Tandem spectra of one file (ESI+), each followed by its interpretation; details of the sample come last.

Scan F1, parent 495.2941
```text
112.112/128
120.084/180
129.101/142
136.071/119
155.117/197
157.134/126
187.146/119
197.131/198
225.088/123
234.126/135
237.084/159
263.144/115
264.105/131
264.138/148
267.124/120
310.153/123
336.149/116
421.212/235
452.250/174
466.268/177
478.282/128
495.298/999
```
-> C28H39N4O4+; most likely C28H38N4O4 as [M+H]+. No structure assigned. A better scan would help confirm this. Estimated probability 0.79. Observed at 3.1 min.
Peaks: 112.112 C7H14N+; 129.101 C6H13N2O+; 136.071 C3H10N3O3+; 155.117 C8H15N2O+; 157.134 C8H17N2O+; 197.131 C15H17+; 225.088 C13H11N3O+•; 234.126 C17H16N+; 264.138 C18H18NO+; 310.153 C18H20N3O2+; 336.149 C25H20O+•; 421.212 C25H29N2O4+ loss of C3H10N2; 452.250 C26H34N3O4+ loss of C2H5N; 466.268 C27H36N3O4+ loss of CH3N; 495.298 C28H39N4O4+ precursor
Possible structures for C28H38N4O4 [M+H]+ (probability): 0.10 O=C1CC2NCCCNCCCCN(CCCN1)C(=O)CCc1ccc(O)c(c1)Oc1ccc2cc1 (in silico); 0.90 none of these

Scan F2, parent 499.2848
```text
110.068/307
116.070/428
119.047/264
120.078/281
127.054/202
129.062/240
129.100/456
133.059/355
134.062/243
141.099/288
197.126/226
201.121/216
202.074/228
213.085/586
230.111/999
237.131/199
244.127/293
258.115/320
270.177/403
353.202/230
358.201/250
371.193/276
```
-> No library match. No formula scored well. Small ions: 127.054 C10H7+, 116.070 C5H10NO2+. Observed at 3.1 min.

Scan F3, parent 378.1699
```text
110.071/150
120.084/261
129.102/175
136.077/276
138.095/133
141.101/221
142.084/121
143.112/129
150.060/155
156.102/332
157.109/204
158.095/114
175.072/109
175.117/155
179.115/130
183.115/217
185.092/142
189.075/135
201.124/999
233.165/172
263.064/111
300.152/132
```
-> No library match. No formula scored well. Small ions: 156.102 C8H14NO2+. Observed at 2.8 min.

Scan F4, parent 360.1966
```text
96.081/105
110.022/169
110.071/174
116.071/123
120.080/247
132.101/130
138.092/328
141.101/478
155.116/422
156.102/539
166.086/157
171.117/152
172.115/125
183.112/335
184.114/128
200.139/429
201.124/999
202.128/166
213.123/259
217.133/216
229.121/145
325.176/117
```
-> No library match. No formula scored well. Small ions: 171.117 C13H15+, 138.092 C8H12NO+, 120.080 C8H10N+, 96.081 C6H10N+. Often a marker: 120.080 (phenylalanine immonium); isomers are possible. Observed at 3.5 min.

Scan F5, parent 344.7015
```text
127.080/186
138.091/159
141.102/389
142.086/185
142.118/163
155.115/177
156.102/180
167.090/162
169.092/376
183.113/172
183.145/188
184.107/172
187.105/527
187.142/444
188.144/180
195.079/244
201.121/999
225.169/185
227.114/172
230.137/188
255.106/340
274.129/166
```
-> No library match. No formula scored well. Small ions: 142.086 C7H12NO2+, 138.091 C8H12NO+. Observed at 2.7 min.

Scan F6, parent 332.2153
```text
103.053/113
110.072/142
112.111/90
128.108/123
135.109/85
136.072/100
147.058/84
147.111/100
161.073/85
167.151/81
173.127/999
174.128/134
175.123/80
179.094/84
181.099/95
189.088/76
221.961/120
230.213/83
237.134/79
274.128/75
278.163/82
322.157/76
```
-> C15H30N3O5+; most likely C15H29N3O5 as [M+H]+. No structure assigned. A better scan would help confirm this. Estimated probability 0.75. Observed at 3.4 min.
Peaks: 103.053 C8H7+; 110.072 C5H8N3+; 112.111 C7H14N+; 136.072 C3H10N3O3+; 147.111 C6H15N2O2+; 173.127 C8H17N2O2+; 174.128 C12H16N+; 175.123 C11H15N2+

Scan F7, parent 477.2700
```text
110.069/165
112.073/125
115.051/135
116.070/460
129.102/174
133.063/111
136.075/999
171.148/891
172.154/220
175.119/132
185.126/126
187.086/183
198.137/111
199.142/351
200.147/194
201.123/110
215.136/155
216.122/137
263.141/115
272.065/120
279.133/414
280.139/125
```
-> Ion formula probably C24H37N4O6+. Estimated probability 0.59. Observed at 3.2 min.
Peaks: 116.070 C5H10NO2+; 129.102 C6H13N2O+; 133.063 C7H7N3+•; 136.075 C8H10NO+; 171.148 C9H19N2O+; 185.126 C9H17N2O2+; 187.086 C11H11N2O+; 199.142 C10H19N2O2+; 201.123 C9H17N2O3+; 216.122 C10H18NO4+; 272.065 C15H12O5+•; 279.133 C14H19N2O4+
Possible structures for C24H36N4O6 [M+H]+ (probability): 0.05 CC(C)C(N)C(=O)NC(C(=O)NC(Cc1ccc(O)cc1)C(=O)N1CCCC1C(=O)O)C(C)C (in silico); 0.04 CCC(N)C(=O)NC(CC(C)C)C(=O)NC(Cc1ccc(O)cc1)C(=O)N1CCCC1C(=O)O (in silico); 0.03 CCC(C)C(N)C(=O)NC(C)(C)C(=O)NC(Cc1ccc(O)cc1)C(=O)N1CCCC1C(=O)O (in silico); 0.88 none of these

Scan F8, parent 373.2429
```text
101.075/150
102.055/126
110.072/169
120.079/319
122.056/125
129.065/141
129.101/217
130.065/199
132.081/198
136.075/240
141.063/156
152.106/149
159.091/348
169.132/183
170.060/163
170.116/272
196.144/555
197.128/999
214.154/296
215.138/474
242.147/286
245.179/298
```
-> C17H33N4O5+; most likely C17H32N4O5 as [M+H]+. No structure assigned. Estimated probability 0.79. Observed at 3.4 min.
Peaks: 102.055 C4H8NO2+; 129.065 C5H9N2O2+; 129.101 C6H13N2O+; 130.065 C9H8N+; 132.081 C9H10N+; 136.075 C8H10NO+; 152.106 C9H14NO+; 159.091 C10H11N2+; 169.132 C9H17N2O+; 170.060 C11H8NO+; 196.144 C10H18N3O+; 197.128 C10H17N2O2+; 214.154 C10H20N3O2+; 215.138 C10H19N2O3+; 242.147 C11H20N3O3+

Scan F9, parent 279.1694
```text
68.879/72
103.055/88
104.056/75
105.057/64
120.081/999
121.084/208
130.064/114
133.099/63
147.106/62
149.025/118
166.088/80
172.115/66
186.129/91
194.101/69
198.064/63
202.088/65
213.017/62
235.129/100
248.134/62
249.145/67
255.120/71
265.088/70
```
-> C15H23N2O3+; most likely C15H22N2O3 as [M+H]+. No structure assigned. Class: Carboxylic acids and derivatives. Estimated probability 0.83. Observed at 3.5 min.
Peaks: 103.055 C8H7+; 120.081 C8H10N+; 130.064 C9H8N+
Possible structures for C15H22N2O3 [M+H]+ (probability): 0.06 2-(pentylcarbamoylamino)-3-phenylpropanoic acid, CCCCCNC(=O)NC(Cc1ccccc1)C(=O)O; 0.04 2-(6-aminohexanoylamino)-3-phenylpropanoic acid, NCCCCCC(=O)NC(Cc1ccccc1)C(=O)O (in silico); 0.90 none of these

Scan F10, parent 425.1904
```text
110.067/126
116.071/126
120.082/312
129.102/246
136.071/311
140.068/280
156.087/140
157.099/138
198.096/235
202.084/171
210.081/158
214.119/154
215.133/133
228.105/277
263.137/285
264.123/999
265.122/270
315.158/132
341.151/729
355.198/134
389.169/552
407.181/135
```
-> C20H29N2O8+; most likely C20H28N2O8 as [M+H]+. No structure assigned. Class: Carboxylic acids and derivatives. A better scan would help confirm this. Estimated probability 0.92. Observed at 2.9 min.
Peaks: 116.071 C5H10NO2+; 129.102 C6H13N2O+; 157.099 C12H13+; 198.096 C6H16NO6+; 202.084 C12H12NO2+; 263.137 C14H19N2O3+; 264.123 C14H18NO4+; 265.122 C18H17O2+; 315.158 C19H23O4+; 355.198 C18H29NO6+•; 389.169 C20H25N2O6+ loss of 2 H2O; 407.181 C20H27N2O7+ loss of H2O
Possible structures for C20H28N2O8 [M+H]+ (probability): 0.17 O=C(CNC(Cc1ccccc1)C(=O)N1CCCC1C(=O)O)C(O)C(O)C(O)CO (in silico); 0.04 O=C(O)C1CCCN1C(=O)C(Cc1ccccc1)NCC1(O)OC(CO)C(O)C1O (in silico); 0.79 none of these

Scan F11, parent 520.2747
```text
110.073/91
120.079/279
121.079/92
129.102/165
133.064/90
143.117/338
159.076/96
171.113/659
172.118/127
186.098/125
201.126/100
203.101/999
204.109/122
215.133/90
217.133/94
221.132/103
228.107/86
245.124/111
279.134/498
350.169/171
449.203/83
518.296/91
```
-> Ion formula probably C25H38N5O7+. A better scan would help confirm this. Estimated probability 0.71. Observed at 3.5 min.
Peaks: 120.079 C8H10N+; 129.102 C6H13N2O+; 133.064 C9H9O+; 143.117 C7H15N2O+; 159.076 C6H11N2O3+; 171.113 C8H15N2O2+; 186.098 C6H12N5O2+; 201.126 C14H17O+; 203.101 C8H15N2O4+; 204.109 C6H14N5O3+; 217.133 C13H17N2O+; 221.132 C17H17+; 245.124 C9H17N4O4+; 279.134 C14H19N2O4+; 350.169 C17H24N3O5+; 449.203 C21H29N4O7+ loss of C4H9N

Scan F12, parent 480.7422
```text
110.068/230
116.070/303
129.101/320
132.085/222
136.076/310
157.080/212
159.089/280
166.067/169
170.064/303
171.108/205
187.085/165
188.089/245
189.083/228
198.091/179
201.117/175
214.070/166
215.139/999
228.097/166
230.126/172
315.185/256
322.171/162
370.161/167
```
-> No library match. No formula scored well. Small ions: 136.076 C8H10NO+, 116.070 C5H10NO2+. Often a marker: 136.076 (tyrosine immonium); isomers are possible. Observed at 3.3 min.

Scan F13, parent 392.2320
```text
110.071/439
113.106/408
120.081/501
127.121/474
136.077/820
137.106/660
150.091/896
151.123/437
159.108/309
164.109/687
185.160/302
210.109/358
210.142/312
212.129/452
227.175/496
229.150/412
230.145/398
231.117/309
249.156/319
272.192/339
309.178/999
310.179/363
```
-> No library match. No formula scored well. Small ions: 151.123 C9H15N2+, 120.081 C8H10N+, 113.106 C6H13N2+. Often a marker: 120.081 (phenylalanine immonium); isomers are possible. Observed at 3.4 min.

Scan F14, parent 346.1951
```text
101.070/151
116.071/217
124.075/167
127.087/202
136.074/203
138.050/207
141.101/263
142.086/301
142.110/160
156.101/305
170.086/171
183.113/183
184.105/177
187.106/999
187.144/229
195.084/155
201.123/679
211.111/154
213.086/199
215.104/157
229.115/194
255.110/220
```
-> Ion formula probably C15H28N3O6+. A better scan would help confirm this. Estimated probability 0.68. Observed at 2.7 min.
Peaks: 101.070 C4H9N2O+; 116.071 C5H10NO2+; 124.075 C7H10NO+; 127.087 C6H11N2O+; 141.101 C7H13N2O+; 142.086 C7H12NO2+; 156.101 C8H14NO2+; 183.113 C9H15N2O2+; 187.144 C9H19N2O2+; 201.123 C9H17N2O3+; 213.086 C9H13N2O4+; 215.104 C12H13N3O+•; 255.110 C12H17NO5+•
Possible structures for C15H27N3O6 [M+H]+ (probability): 0.10 Val-Asp-Ile, CCC(C)C(NC(=O)C(CC(=O)O)NC(=O)C(N)C(C)C)C(=O)O; 0.04 Asp-Val-Leu, CC(C)CC(NC(=O)C(NC(=O)C(N)CC(=O)O)C(C)C)C(=O)O; 0.03 Leu-Asp-Val, CC(C)CC(N)C(=O)NC(CC(=O)O)C(=O)NC(C(=O)O)C(C)C; 0.83 none of these

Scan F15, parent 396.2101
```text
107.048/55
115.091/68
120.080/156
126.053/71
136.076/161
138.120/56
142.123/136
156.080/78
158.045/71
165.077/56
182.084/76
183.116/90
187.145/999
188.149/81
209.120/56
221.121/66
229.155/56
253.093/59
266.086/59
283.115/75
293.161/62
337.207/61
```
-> Ion formula probably C19H30N3O6+. A better scan would help confirm this. Estimated probability 0.73. Observed at 2.7 min.
Peaks: 107.048 C7H7O+; 120.080 C8H10N+; 136.076 C8H10NO+; 142.123 C8H16NO+; 156.080 C11H10N+; 158.045 C6H8NO4+; 183.116 C14H15+; 187.145 C9H19N2O2+; 229.155 C11H21N2O3+
Possible structures for C19H29N3O6 [M+H]+ (probability): 0.05 Thr-Ile-Tyr, CCC(C)C(NC(=O)C(N)C(C)O)C(=O)NC(Cc1ccc(O)cc1)C(=O)O; 0.05 Thr-Leu-Tyr, CC(C)CC(NC(=O)C(N)C(C)O)C(=O)NC(Cc1ccc(O)cc1)C(=O)O; 0.90 none of these

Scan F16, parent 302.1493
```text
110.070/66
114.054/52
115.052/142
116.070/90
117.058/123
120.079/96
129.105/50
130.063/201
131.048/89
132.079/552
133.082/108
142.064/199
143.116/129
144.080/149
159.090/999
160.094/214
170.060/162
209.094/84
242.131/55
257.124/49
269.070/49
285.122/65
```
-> [M+H]+ of C16H19N3O3; probably trp-pro, NC(Cc1c[nH]c2ccccc12)C(=O)N1CCCC1C(=O)O or a near isomer. Class: Carboxylic acids and derivatives. Estimated probability 0.80. Observed at 3.2 min.
Peaks: 114.054 C5H8NO2+; 116.070 C5H10NO2+; 117.058 C8H7N+•; 120.079 C8H10N+; 131.048 C9H7O+; 132.079 C9H10N+; 142.064 C10H8N+; 144.080 C10H10N+; 159.090 C10H11N2+; 170.060 C11H8NO+; 285.122 C16H17N2O3+ loss of NH3
Possible structures for C16H19N3O3 [M+H]+ (probability): 0.80 trp-pro, NC(Cc1c[nH]c2ccccc12)C(=O)N1CCCC1C(=O)O; 0.20 none of these

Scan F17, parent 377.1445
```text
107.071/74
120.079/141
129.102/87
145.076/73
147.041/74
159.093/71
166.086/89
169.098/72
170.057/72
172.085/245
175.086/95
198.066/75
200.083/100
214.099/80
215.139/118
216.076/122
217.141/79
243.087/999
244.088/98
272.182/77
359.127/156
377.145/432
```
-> Likely Riboflavin, Cc1cc2nc3c(=O)[nH]c(=O)nc-3n(CC(O)C(O)C(O)CO)c2cc1C (C17H20N4O6, [M+H]+). Class: Pteridines and derivatives. Estimated probability 0.78. Observed at 3.2 min.
Peaks: 107.071 C4H11O3+; 120.079 C8H10N+; 129.102 C6H13N2O+; 145.076 C9H9N2+; 166.086 C9H12NO2+; 175.086 C10H11N2O+; 198.066 C11H8N3O+; 200.083 C13H12O2+•; 216.076 C11H10N3O2+; 377.145 C17H21N4O6+ precursor
Possible structures for C17H20N4O6 [M+H]+ (probability): 0.78 Riboflavin, Cc1cc2nc3c(=O)[nH]c(=O)nc-3n(CC(O)C(O)C(O)CO)c2cc1C; 0.05 Cc1cc2nc3[nH]c(=O)n(CC(O)C(O)C(O)CO)c(=O)c3nc2cc1C; 0.04 Cc1cc2nc(-c3nnco3)c(=O)n(CC(O)C(O)C(O)CO)c2cc1C; 0.03 Cc1cccc2c1nc1c(=O)n(C)c(=O)nc-1n2CC(O)C(O)C(O)CO; 0.10 none of these

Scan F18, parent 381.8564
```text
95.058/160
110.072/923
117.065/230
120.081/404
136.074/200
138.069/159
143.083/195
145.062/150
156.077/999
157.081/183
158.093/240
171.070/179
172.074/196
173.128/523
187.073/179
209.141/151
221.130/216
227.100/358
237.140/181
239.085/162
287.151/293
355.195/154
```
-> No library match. No formula scored well. Small ions: 120.081 C8H10N+, 117.065 C4H9N2O2+. Often a marker: 120.081 (phenylalanine immonium); isomers are possible. Observed at 2.8 min.

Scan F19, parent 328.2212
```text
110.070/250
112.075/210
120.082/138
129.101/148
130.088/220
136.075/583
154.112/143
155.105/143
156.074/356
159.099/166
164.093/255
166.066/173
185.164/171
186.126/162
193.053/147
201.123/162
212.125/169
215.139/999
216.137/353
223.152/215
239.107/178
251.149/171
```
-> C16H30N3O4+; most likely C16H29N3O4 as [M+H]+. No structure assigned. A better scan would help confirm this. Estimated probability 0.73. Observed at 2.9 min.
Peaks: 110.070 C5H8N3+; 112.075 C6H10NO+; 129.101 C6H13N2O+; 136.075 C8H10NO+; 155.105 C9H15O2+; 164.093 C9H12N2O+•; 185.164 C10H21N2O+; 186.126 C13H16N+; 201.123 C9H17N2O3+; 215.139 C10H19N2O3+; 216.137 C14H18NO+; 251.149 C14H21NO3+•
Possible structures for C16H29N3O4 [M+H]+ (probability): 0.35 Ile-Pro-Val, CCC(C)C(N)C(=O)N1CCCC1C(=O)NC(C(=O)O)C(C)C; 0.04 Leu-Pro-Val, CC(C)CC(N)C(=O)N1CCCC1C(=O)NC(C(=O)O)C(C)C; 0.61 none of these

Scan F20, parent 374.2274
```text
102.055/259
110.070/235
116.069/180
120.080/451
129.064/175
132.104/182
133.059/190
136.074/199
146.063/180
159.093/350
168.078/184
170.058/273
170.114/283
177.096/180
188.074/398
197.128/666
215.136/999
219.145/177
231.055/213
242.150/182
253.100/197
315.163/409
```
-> Ion formula probably C17H32N3O6+. Observed at 3.5 min.

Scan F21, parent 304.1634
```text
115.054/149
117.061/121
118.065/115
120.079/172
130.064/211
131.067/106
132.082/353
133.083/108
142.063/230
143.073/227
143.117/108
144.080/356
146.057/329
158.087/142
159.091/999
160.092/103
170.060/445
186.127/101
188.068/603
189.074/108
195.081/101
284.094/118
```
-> C16H22N3O3+; most likely C16H21N3O3 as [M+H]+. No structure assigned. Class: Carboxylic acids and derivatives. Estimated probability 0.77. Observed at 2.8 min.
Peaks: 115.054 C9H7+; 118.065 C8H8N+; 120.079 C8H10N+; 130.064 C9H8N+; 143.073 C10H9N+•; 143.117 C7H15N2O+; 144.080 C10H10N+; 159.091 C10H11N2+; 170.060 C11H8NO+; 186.127 C13H16N+; 188.068 C11H10NO2+; 195.081 C14H11O+
Possible structures for C16H21N3O3 [M+H]+ (probability): 0.09 tryptophylvaline, CC(C)C(NC(=O)C(N)Cc1c[nH]c2ccccc12)C(=O)O; 0.06 Val-trp, CC(C)C(N)C(=O)NC(Cc1c[nH]c2ccccc12)C(=O)O; 0.06 2-(2-aminopentanoylamino)-3-(1H-indol-3-yl)propanoic acid, CCCC(N)C(=O)NC(Cc1c[nH]c2ccccc12)C(=O)O; 0.79 none of these

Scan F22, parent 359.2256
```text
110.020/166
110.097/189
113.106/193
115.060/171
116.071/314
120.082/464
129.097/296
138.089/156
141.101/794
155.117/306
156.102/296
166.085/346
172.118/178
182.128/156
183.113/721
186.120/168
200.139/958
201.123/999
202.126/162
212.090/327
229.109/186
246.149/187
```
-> Tentatively Asn-Ile-Leu, CCC(C)C(NC(=O)C(N)CC(N)=O)C(=O)NC(CC(C)C)C(=O)O or a related isomer (C16H30N4O5, [M+H]+). A better scan would help confirm this. Estimated probability 0.50. Observed at 3.3 min.
Peaks: 113.106 C6H13N2+; 116.071 C5H10NO2+; 138.089 C6H10N4+•; 141.101 C7H13N2O+; 155.117 C8H15N2O+; 156.102 C8H14NO2+; 166.085 C9H12NO2+; 182.128 C9H16N3O+; 183.113 C9H15N2O2+; 200.139 C9H18N3O2+; 201.123 C9H17N2O3+; 212.090 C10H14NO4+; 229.109 C14H15NO2+•; 246.149 C15H20NO2+

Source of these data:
The study covers: Homo sapiens, Rattus norvegicus
Mass spectrometer: maXis
Preparation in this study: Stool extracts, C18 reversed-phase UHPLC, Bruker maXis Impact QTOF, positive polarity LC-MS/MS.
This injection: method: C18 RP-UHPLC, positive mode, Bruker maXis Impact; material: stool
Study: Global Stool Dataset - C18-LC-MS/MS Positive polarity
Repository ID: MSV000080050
